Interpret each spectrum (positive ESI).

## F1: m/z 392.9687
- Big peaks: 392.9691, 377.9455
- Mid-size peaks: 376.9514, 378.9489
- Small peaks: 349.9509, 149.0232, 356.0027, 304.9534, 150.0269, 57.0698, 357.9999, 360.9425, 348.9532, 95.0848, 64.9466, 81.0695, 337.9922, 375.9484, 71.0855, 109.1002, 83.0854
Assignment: Likely inorganic or metal-containing ion. Confidence 0.80. Observed at 7.0 min.

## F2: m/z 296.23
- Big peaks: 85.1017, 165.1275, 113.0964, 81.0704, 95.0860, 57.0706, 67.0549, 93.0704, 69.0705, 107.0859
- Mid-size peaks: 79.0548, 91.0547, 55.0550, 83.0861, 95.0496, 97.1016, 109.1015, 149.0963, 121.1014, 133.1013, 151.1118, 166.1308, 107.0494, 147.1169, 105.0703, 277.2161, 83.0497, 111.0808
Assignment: Best ion formula, uncertain: C18H31O3+. The selected precursor is its M+1 isotope peak. Confidence 0.87. Observed at 7.0 min.

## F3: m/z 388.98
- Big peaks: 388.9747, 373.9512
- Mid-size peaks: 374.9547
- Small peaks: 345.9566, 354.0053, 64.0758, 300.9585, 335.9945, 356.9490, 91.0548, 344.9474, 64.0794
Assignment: Likely inorganic or metal-containing ion. Confidence 0.80. Observed at 7.0 min.

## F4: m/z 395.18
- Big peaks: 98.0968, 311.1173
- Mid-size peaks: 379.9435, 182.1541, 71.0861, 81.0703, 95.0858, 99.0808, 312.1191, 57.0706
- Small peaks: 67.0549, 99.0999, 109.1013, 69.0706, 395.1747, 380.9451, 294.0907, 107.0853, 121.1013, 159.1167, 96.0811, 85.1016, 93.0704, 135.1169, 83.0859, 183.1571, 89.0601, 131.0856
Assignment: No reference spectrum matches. Formula: undetermined. Small ions: 99.0808 C6H11O+, 98.0968 C6H12N+, 95.0858 C7H11+, 81.0703 C6H9+, 71.0861 C5H11+, 57.0706 C4H9+. Observed at 7.0 min.

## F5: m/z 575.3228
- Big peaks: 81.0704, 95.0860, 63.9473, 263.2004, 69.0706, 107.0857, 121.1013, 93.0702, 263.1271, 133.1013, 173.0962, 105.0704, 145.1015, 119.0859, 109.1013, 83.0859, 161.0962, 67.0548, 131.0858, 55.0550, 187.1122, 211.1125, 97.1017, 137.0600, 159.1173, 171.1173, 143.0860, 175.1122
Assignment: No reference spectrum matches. Formula: undetermined. Small ions: 171.1173 C13H15+, 159.1173 C12H15+, 145.1015 C11H13+, 143.0860 C11H11+, 133.1013 C10H13+, 131.0858 C10H11+, 119.0859 C9H11+, 109.1013 C8H13+, 107.0857 C8H11+, 105.0704 C8H9+, 97.1017 C7H13+, 95.0860 C7H11+, 93.0702 C7H9+, 83.0859 C6H11+, 81.0704 C6H9+, 69.0706 C5H9+, 67.0548 C5H7+, 55.0550 C4H7+. Observed at 7.2 min.

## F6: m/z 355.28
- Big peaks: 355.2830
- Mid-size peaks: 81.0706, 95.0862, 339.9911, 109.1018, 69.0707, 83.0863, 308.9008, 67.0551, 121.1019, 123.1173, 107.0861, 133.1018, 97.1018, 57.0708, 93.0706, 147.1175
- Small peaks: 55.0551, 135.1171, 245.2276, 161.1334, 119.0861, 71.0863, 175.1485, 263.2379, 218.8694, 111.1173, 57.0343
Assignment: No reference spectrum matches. Formula: undetermined. Small ions: 147.1175 C11H15+, 135.1171 C10H15+, 133.1018 C10H13+, 123.1173 C9H15+, 119.0861 C9H11+, 111.1173 C8H15+, 109.1018 C8H13+, 107.0861 C8H11+, 97.1018 C7H13+, 95.0862 C7H11+, 93.0706 C7H9+, 83.0863 C6H11+, 81.0706 C6H9+, 71.0863 C5H11+, 69.0707 C5H9+, 67.0551 C5H7+, 57.0343 C3H5O+, 55.0551 C4H7+. Observed at 7.0 min.

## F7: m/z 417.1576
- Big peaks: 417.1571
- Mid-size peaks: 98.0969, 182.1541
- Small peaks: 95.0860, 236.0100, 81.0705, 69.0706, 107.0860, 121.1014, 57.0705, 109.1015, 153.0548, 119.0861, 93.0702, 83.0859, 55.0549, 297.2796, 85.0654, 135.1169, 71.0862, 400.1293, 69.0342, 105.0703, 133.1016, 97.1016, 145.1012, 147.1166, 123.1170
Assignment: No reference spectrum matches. Formula: undetermined. Small ions: 153.0548 C8H9O3+, 119.0861 C9H11+, 109.1015 C8H13+, 107.0860 C8H11+, 98.0969 C6H12N+, 95.0860 C7H11+, 93.0702 C7H9+, 83.0859 C6H11+, 81.0705 C6H9+, 69.0706 C5H9+, 57.0705 C4H9+. Observed at 7.1 min.

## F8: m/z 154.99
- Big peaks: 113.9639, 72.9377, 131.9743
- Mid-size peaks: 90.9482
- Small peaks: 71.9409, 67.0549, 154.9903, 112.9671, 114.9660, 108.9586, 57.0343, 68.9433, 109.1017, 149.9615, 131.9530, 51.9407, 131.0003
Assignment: Likely inorganic or metal-containing ion. Confidence 0.80. Observed at 7.2 min.

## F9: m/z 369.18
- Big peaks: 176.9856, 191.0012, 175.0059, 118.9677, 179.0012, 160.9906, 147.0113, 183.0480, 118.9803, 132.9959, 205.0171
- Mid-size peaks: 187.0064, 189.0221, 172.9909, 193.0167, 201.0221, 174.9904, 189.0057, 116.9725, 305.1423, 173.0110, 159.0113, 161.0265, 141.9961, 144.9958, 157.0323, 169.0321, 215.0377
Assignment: Likely metal adduct ion. Confidence 0.53. Observed at 7.1 min.

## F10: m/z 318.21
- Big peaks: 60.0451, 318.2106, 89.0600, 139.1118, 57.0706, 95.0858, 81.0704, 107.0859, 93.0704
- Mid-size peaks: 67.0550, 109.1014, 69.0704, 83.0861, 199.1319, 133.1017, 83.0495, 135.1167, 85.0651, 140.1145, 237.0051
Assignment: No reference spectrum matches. Formula: undetermined. Small ions: 109.1014 C8H13+, 107.0859 C8H11+, 95.0858 C7H11+, 93.0704 C7H9+, 89.0600 C4H9O2+, 85.0651 C5H9O+, 83.0861 C6H11+, 83.0495 C5H7O+, 81.0704 C6H9+, 69.0704 C5H9+, 67.0550 C5H7+, 60.0451 C2H6NO+, 57.0706 C4H9+. Often a marker: 89.0600 (polyethylene glycol unit); isomers are possible. Observed at 7.0 min.

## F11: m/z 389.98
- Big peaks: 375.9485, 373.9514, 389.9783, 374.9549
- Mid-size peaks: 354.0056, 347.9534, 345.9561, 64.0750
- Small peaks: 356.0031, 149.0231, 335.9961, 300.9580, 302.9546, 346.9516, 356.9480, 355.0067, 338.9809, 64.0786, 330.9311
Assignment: Likely inorganic or metal-containing ion. Confidence 0.80. Observed at 7.0 min.

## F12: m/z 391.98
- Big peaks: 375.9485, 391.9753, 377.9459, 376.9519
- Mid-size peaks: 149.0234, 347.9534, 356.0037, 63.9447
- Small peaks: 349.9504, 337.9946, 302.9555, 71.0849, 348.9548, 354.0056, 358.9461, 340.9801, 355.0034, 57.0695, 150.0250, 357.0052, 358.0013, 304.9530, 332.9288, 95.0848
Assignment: Likely inorganic or metal-containing ion. Confidence 0.80. Observed at 7.0 min.

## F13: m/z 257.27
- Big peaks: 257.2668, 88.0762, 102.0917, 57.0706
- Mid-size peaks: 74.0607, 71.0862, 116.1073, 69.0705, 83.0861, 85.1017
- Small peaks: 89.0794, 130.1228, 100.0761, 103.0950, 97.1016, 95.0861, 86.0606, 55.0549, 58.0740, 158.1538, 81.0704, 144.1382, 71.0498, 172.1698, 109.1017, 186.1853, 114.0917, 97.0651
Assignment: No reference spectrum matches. Formula: undetermined. Small ions: 57.0706 C4H9+. Observed at 7.2 min.

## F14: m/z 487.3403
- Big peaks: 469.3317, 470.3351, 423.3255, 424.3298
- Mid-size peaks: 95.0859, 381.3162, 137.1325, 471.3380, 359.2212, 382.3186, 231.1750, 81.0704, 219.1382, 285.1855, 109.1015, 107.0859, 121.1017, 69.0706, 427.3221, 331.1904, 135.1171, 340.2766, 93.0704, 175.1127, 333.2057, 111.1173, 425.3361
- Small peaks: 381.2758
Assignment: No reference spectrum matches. Formula: undetermined. Small ions: 137.1325 C10H17+, 135.1171 C10H15+, 111.1173 C8H15+, 109.1015 C8H13+, 107.0859 C8H11+, 95.0859 C7H11+, 93.0704 C7H9+, 81.0704 C6H9+, 69.0706 C5H9+. Observed at 7.1 min.

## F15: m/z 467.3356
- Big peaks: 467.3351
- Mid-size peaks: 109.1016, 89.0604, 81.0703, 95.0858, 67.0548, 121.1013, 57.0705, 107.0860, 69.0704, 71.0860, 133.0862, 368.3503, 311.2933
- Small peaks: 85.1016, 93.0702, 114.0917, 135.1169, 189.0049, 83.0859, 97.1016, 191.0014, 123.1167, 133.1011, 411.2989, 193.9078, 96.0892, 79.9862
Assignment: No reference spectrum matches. Formula: undetermined. Small ions: 135.1169 C10H15+, 133.1011 C10H13+, 133.0862 C6H13O3+, 123.1167 C9H15+, 114.0917 C6H12NO+, 109.1016 C8H13+, 107.0860 C8H11+, 97.1016 C7H13+, 95.0858 C7H11+, 93.0702 C7H9+, 89.0604 C4H9O2+, 85.1016 C6H13+, 83.0859 C6H11+, 81.0703 C6H9+, 71.0860 C5H11+, 69.0704 C5H9+, 67.0548 C5H7+, 57.0705 C4H9+. Often a marker: 133.0862 (polyethylene glycol unit), 89.0604 (polyethylene glycol unit); isomers are possible. Observed at 7.0 min.

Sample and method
Sample origin: Euphorbiaceae
Mass spectrometer: Q-Exactive Plus
Preparation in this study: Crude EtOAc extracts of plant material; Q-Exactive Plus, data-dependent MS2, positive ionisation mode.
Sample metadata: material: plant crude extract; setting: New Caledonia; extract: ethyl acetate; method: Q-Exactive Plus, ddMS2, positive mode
Project: New Caledonian Euphorbiaceae part1
Keywords: euphorbiaceae, new-caledonia
